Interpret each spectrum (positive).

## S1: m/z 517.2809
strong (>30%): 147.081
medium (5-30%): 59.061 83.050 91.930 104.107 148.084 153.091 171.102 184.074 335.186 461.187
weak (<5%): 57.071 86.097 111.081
Best ion formula, uncertain: C29H41O8+. This scan alone may not settle the call. RT = 2.9 min.
Fragment ions: m/z 335.186 C19H27O5+ | m/z 184.074 C9H12O4+• | m/z 171.102 C9H15O3+ | m/z 153.091 C9H13O2+ | m/z 147.081 C10H11O+ | m/z 111.081 C7H11O+ | m/z 83.050 C5H7O+

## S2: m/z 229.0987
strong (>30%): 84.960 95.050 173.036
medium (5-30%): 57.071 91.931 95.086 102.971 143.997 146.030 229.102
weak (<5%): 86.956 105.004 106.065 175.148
Best ion formula, uncertain: C11H18O3P+. The call may need more than this one scan. RT = 2.9 min.
Fragment ions: m/z 229.102 C11H18O3P+ precursor | m/z 173.036 C7H10O3P+ (loss of C4H8) | m/z 95.086 C7H11+ | m/z 57.071 C4H9+

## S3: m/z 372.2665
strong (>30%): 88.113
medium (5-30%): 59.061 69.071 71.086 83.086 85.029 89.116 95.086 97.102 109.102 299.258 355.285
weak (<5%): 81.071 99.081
Low-mass fragments fit 109.102 C8H13+, 97.102 C7H13+, 95.086 C7H11+, 88.113 C5H14N+, 85.029 C4H5O2+, 83.086 C6H11+, 71.086 C5H11+, 69.071 C5H9+, 59.061 C2H7N2+. RT = 2.9 min

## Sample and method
Organism: Homo sapiens
MS platform: Q-Exactive
Preparation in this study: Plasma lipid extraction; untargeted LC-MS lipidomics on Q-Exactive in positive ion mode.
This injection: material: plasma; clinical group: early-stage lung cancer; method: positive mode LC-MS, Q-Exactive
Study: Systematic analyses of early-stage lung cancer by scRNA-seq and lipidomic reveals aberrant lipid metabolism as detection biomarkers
